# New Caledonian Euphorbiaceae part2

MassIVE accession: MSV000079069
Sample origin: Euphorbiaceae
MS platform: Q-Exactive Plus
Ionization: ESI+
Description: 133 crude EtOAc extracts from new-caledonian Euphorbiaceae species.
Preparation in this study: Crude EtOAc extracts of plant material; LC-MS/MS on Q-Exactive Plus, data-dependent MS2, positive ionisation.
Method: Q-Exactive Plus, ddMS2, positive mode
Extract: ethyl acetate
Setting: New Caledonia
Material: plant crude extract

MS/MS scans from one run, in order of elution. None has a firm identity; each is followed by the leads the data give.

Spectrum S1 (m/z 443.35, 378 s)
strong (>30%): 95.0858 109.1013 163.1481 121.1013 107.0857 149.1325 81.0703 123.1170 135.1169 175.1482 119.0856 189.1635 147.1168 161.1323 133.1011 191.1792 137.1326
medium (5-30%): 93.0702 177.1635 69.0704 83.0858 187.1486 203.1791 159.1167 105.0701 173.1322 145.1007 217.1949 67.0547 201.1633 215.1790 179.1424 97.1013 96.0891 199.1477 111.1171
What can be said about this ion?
Low-mass fragments fit 173.1322 C13H17+, 163.1481 C12H19+, 161.1323 C12H17+, 159.1167 C12H15+, 149.1325 C11H17+, 147.1168 C11H15+, 137.1326 C10H17+, 135.1169 C10H15+, 133.1011 C10H13+, 123.1170 C9H15+, 121.1013 C9H13+, 119.0856 C9H11+, 111.1171 C8H15+, 109.1013 C8H13+, 107.0857 C8H11+, 105.0701 C8H9+, 97.1013 C7H13+, 95.0858 C7H11+, 93.0702 C7H9+, 83.0858 C6H11+, 81.0703 C6H9+, 69.0704 C5H9+, 67.0547 C5H7+. No confident formula. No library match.

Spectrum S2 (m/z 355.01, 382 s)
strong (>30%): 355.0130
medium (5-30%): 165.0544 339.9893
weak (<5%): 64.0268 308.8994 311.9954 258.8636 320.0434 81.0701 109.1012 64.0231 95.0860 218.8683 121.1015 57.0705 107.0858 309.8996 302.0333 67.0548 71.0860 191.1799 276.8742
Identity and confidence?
Low-mass fragments fit 121.1015 C9H13+, 109.1012 C8H13+, 107.0858 C8H11+, 95.0860 C7H11+, 81.0701 C6H9+, 57.0705 C4H9+. No confident formula. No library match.

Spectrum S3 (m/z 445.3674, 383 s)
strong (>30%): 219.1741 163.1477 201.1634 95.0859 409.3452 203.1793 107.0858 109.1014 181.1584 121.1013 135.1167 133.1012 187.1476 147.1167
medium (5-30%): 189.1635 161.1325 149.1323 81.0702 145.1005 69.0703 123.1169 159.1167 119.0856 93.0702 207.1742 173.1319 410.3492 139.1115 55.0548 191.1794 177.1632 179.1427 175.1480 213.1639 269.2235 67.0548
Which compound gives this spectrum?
Low-mass fragments fit 161.1325 C12H17+, 159.1167 C12H15+, 149.1323 C11H17+, 147.1167 C11H15+, 139.1115 C9H15O+, 135.1167 C10H15+, 133.1012 C10H13+, 123.1169 C9H15+, 121.1013 C9H13+, 119.0856 C9H11+, 109.1014 C8H13+, 107.0858 C8H11+, 95.0859 C7H11+, 93.0702 C7H9+, 81.0702 C6H9+, 69.0703 C5H9+, 67.0548 C5H7+, 55.0548 C4H7+. No confident formula. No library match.
